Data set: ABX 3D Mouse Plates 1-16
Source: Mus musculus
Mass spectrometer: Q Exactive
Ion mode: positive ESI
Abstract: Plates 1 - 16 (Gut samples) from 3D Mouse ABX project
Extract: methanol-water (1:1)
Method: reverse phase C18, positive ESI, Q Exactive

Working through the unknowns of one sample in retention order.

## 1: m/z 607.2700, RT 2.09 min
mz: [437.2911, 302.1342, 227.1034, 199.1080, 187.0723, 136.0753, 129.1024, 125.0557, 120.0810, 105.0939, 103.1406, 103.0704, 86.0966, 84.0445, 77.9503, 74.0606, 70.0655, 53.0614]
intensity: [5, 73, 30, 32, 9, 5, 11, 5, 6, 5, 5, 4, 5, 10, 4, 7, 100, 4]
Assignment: Best ion formula, uncertain: C25H40N6NaO10+. This ion alone may not settle the call. Estimated probability 0.77.

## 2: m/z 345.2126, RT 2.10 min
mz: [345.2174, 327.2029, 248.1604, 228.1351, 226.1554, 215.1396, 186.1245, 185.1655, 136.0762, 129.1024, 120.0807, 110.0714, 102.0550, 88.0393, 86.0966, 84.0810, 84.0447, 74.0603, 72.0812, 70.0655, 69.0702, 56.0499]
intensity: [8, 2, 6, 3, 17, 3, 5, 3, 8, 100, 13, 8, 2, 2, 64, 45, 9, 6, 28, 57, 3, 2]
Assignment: Assigned ions: 226.1554 C11H20N3O2+, 129.1024 C6H13N2O+, 86.0966 C5H12N+, 84.0810 C5H10N+, 72.0812 C4H10N+, 70.0655 C4H8N+. Ion C15H29N4O5+, likely [M+H]+ of C15H28N4O5; structure open. Estimated probability 0.91.
Possible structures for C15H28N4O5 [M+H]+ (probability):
  0.15 Val-Asn-Ile, CCC(C)C(NC(=O)C(CC(N)=O)NC(=O)C(N)C(C)C)C(=O)O
  0.85 not listed

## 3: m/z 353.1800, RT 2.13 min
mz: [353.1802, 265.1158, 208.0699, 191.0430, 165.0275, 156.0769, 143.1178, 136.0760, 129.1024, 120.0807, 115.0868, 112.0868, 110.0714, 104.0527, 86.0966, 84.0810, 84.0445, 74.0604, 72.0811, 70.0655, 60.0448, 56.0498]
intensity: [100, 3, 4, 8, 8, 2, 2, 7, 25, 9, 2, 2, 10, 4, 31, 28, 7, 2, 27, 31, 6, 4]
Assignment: Small ions: 136.0760 C8H10NO+, 129.1024 C6H13N2O+, 120.0807 C8H10N+, 110.0714 C5H8N3+, 86.0966 C5H12N+, 84.0810 C5H10N+, 72.0811 C4H10N+, 70.0655 C4H8N+. Formula: undetermined. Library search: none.

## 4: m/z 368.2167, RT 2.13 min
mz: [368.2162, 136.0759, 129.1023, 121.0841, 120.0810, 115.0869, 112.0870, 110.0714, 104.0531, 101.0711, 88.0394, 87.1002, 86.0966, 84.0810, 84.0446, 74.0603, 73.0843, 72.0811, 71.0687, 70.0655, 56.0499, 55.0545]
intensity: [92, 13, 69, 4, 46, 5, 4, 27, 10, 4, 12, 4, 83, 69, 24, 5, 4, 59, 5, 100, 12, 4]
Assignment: Best ion formula, uncertain: C18H30N3O5+. This ion alone may not settle the call. Estimated probability 0.79.

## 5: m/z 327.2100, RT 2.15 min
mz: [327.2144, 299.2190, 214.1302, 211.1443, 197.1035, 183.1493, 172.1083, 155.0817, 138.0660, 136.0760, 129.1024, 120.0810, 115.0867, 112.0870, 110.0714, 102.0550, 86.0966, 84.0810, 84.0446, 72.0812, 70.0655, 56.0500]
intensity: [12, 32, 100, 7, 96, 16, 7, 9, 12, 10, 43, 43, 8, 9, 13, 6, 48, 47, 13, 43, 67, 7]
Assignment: Small ions: 129.1024 C6H13N2O+, 120.0810 C8H10N+, 110.0714 C5H8N3+, 86.0966 C5H12N+, 84.0810 C5H10N+, 84.0446 C4H6NO+, 72.0812 C4H10N+, 70.0655 C4H8N+. Formula: undetermined. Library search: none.

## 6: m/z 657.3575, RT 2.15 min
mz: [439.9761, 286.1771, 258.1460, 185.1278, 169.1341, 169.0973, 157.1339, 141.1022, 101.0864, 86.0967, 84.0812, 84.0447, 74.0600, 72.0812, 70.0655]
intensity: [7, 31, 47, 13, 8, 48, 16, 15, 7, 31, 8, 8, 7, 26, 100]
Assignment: Peaks explained: 169.0973 C8H13N2O2+, 157.1339 C8H17N2O+, 141.1022 C7H13N2O+, 86.0967 C5H12N+, 72.0812 C4H10N+, 70.0655 C4H8N+. Ion C28H49N8O10+, likely [M+H]+ of C28H48N8O10; structure open. Estimated probability 0.89.
Possible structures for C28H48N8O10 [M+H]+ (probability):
  0.17 CC(C)CC(NC(=O)C(C)N)C(=O)NC(C(=O)NC(CC(N)=O)C(=O)N1CCCC1C(=O)NC(C)C(=O)NC(C)C(=O)O)C(C)O (in silico)
  0.83 not listed

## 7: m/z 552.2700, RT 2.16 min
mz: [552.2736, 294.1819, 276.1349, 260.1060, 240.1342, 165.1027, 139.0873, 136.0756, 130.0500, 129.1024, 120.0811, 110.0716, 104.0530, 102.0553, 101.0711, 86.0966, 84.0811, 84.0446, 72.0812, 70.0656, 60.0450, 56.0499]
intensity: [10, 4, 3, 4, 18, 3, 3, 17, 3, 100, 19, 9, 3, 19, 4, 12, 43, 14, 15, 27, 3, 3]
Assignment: Small ions: 129.1024 C6H13N2O+, 120.0811 C8H10N+, 102.0553 C4H8NO2+, 86.0966 C5H12N+, 84.0811 C5H10N+, 84.0446 C4H6NO+, 72.0812 C4H10N+, 70.0656 C4H8N+. Formula candidates: C30H38N3O7+ (97% of fragment height). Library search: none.

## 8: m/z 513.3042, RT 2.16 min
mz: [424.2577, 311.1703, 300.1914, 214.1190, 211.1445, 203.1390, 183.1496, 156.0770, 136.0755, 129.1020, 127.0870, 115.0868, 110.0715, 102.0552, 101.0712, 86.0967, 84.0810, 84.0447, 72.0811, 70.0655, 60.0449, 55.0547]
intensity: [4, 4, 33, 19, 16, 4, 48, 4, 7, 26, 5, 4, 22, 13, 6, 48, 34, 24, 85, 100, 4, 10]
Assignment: Ion C23H41N6O7+, likely [M+H]+ of C23H40N6O7; structure open. Class: Polypeptides. Estimated probability 0.76.

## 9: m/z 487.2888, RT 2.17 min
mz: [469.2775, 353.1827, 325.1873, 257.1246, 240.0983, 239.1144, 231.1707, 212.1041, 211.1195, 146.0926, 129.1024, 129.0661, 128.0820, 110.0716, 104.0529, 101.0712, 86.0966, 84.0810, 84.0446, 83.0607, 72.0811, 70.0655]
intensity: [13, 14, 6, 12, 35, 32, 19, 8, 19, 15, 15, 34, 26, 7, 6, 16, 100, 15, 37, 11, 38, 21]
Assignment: Mass differences fit H2O to 469.2775. Fragments: 86.0966 C5H12N+, 72.0811 C4H10N+. Ion C21H39N6O7+, likely [M+H]+ of C21H38N6O7; structure open. Class: Polypeptides. Estimated probability 0.89.

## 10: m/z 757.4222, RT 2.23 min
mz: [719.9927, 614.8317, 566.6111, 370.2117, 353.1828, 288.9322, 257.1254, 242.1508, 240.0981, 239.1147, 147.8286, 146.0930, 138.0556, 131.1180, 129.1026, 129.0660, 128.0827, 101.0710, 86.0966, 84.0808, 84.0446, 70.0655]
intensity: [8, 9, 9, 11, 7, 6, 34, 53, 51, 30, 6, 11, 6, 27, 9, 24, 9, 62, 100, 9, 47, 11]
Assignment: Small ions: 131.1180 C6H15N2O+, 129.1026 C6H13N2O+, 129.0660 C5H9N2O2+, 101.0710 C4H9N2O+, 86.0966 C5H12N+, 84.0808 C5H10N+, 84.0446 C4H6NO+, 70.0655 C4H8N+. Formula: undetermined. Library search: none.

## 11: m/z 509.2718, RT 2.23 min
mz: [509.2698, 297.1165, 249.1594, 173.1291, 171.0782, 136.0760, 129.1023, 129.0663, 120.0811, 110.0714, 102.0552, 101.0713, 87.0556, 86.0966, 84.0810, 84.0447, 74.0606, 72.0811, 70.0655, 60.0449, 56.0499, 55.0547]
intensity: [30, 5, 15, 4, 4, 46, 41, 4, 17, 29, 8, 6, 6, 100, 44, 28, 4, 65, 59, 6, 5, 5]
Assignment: Best ion formula, uncertain: C21H38N6NaO7+. This ion alone may not settle the call. Estimated probability 0.60.

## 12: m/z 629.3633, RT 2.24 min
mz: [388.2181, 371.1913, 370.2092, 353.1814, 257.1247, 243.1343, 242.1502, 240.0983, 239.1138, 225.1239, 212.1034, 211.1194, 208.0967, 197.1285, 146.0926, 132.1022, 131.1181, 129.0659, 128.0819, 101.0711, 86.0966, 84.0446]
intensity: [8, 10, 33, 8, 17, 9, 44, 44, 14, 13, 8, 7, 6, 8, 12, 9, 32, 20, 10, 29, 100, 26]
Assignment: Fragment formulas: 242.1502 C11H20N3O3+, 86.0966 C5H12N+. Ion C27H49N8O9+, likely [M+H]+ of C27H48N8O9; structure open. Class: Polypeptides. Estimated probability 0.88.

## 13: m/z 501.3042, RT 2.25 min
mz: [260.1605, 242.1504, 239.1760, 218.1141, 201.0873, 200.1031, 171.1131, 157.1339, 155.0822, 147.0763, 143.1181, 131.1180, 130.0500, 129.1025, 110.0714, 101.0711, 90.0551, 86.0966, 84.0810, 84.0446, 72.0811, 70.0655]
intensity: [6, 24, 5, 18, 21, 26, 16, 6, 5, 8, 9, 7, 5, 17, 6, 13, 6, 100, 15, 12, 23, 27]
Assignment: Ion C22H41N6O7+, likely [M+H]+ of C22H40N6O7; structure open. Class: Carboxylic acids and derivatives. Estimated probability 0.73.

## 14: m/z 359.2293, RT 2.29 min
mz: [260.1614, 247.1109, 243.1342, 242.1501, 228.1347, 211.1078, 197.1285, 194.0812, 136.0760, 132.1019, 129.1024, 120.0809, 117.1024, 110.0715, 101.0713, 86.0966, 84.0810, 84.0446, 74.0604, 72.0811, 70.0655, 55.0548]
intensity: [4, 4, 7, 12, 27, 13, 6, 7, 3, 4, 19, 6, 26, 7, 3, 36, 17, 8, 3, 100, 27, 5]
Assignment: Main product ions: 228.1347 C10H18N3O3+, 86.0966 C5H12N+, 72.0811 C4H10N+, 70.0655 C4H8N+. Tentatively Val-Gln-Ile, CCC(C)C(NC(=O)C(CCC(N)=O)NC(=O)C(N)C(C)C)C(=O)O or a related isomer (C16H30N4O5, [M+H]+). Estimated probability 0.50.
Possible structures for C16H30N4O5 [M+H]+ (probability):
  0.15 Val-Gln-Ile, CCC(C)C(NC(=O)C(CCC(N)=O)NC(=O)C(N)C(C)C)C(=O)O
  0.13 Val-Gln-Leu, CC(C)CC(NC(=O)C(CCC(N)=O)NC(=O)C(N)C(C)C)C(=O)O
  0.72 not listed

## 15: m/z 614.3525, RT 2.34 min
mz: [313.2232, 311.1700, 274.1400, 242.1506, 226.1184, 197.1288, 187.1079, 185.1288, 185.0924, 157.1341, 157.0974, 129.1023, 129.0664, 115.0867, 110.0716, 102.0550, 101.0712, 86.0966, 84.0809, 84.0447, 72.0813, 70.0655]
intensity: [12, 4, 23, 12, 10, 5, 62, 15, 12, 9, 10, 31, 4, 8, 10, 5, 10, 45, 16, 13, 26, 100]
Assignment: Ion C27H48N7O9+, likely [M+H]+ of C27H47N7O9; structure open. Class: Polypeptides. Estimated probability 0.86.
Possible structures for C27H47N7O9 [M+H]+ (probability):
  0.11 CC(C)CC(N)C(=O)NC(C)C(=O)NCC(=O)NC(C(=O)NC(CO)C(=O)N1CCCC1C(=O)NC(C)C(=O)O)C(C)C (in silico)
  0.89 not listed

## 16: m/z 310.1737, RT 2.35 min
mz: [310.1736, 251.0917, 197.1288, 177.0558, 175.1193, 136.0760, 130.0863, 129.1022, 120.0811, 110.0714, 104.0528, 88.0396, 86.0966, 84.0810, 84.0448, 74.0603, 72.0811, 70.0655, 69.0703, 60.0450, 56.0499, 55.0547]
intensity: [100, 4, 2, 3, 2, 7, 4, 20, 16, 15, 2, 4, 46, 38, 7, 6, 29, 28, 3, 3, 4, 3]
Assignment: Best ion formula, uncertain: C13H25N3NaO4+. Estimated probability 0.51.

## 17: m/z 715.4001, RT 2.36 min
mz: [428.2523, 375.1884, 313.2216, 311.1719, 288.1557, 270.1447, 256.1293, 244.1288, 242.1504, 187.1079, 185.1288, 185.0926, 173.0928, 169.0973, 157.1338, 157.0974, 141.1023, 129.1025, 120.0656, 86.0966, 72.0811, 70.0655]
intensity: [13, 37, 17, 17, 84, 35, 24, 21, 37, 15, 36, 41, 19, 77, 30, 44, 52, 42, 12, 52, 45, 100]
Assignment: Best ion formula, uncertain: C31H55N8O11+. Estimated probability 0.69.
Possible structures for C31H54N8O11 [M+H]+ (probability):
  0.12 CC(C)CC(N)C(=O)NC(C)C(=O)NCC(=O)NC(C(=O)NC(CO)C(=O)N1CCCC1C(=O)NC(C)C(=O)NC(C(=O)O)C(C)O)C(C)C (in silico)
  0.88 not listed

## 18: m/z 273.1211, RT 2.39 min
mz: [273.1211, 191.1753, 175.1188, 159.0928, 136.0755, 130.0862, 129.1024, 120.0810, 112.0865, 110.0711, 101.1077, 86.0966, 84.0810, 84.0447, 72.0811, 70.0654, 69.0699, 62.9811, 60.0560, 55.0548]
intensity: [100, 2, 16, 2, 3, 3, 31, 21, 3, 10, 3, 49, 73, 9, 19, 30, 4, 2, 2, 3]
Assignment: Tentatively COC(=O)C(Cc1ccccc1)NC(=O)C(C)N or a related isomer (C13H18N2O3, [M+Na]+). Class: Carboxylic acids and derivatives. This ion alone may not settle the call. Estimated probability 0.54.

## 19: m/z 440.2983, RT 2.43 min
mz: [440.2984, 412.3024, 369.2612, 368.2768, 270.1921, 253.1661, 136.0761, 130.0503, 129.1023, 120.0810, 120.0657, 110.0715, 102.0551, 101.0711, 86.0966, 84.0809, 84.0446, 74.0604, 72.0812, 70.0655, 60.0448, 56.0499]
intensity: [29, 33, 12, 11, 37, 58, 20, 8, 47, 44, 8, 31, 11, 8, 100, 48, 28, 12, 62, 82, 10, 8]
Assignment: Best ion formula, uncertain: C20H38N7O4+. This ion alone may not settle the call. Estimated probability 0.56.

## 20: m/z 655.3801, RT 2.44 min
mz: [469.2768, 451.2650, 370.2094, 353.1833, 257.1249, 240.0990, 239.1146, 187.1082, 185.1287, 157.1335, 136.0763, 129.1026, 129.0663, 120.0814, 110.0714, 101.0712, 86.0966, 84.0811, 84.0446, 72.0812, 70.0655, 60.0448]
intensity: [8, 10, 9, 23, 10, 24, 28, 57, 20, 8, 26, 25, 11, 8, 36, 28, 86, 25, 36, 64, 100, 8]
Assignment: Peaks explained: 187.1082 C8H15N2O3+, 86.0966 C5H12N+, 72.0812 C4H10N+, 70.0655 C4H8N+. Best ion formula, uncertain: C29H51N8O9+. Estimated probability 0.69.

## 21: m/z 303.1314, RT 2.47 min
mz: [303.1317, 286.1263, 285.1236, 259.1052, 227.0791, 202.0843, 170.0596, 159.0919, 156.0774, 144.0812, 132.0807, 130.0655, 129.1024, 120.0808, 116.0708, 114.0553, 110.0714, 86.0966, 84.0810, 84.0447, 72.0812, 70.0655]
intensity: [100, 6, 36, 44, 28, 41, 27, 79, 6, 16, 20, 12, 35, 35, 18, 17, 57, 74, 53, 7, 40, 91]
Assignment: Fragment formulas: 159.0919 C10H11N2+, 86.0966 C5H12N+, 70.0655 C4H8N+. Ion C14H20N2NaO4+, likely [M+Na]+ of C14H20N2O4; structure open. Estimated probability 0.80.
Possible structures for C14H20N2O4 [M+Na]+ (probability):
  0.17 COC(=O)C(Cc1ccccc1)NC(=O)C(N)C(C)O (in silico)
  0.83 not listed

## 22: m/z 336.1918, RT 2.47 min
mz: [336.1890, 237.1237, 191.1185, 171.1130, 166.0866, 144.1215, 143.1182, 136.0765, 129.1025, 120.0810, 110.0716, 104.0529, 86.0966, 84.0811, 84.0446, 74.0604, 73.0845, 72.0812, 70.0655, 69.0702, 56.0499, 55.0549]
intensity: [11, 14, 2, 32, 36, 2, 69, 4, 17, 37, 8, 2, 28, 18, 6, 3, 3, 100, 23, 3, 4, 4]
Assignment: Tentatively Ala-Val-Phe, CC(N)C(=O)NC(C(=O)NC(Cc1ccccc1)C(=O)O)C(C)C or a related isomer (C17H25N3O4, [M+H]+). Class: Polypeptides. Estimated probability 0.53.
Possible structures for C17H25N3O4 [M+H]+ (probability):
  0.25 Ala-Val-Phe, CC(N)C(=O)NC(C(=O)NC(Cc1ccccc1)C(=O)O)C(C)C
  0.07 Val-Ala-Phe, CC(NC(=O)C(N)C(C)C)C(=O)NC(Cc1ccccc1)C(=O)O
  0.68 not listed
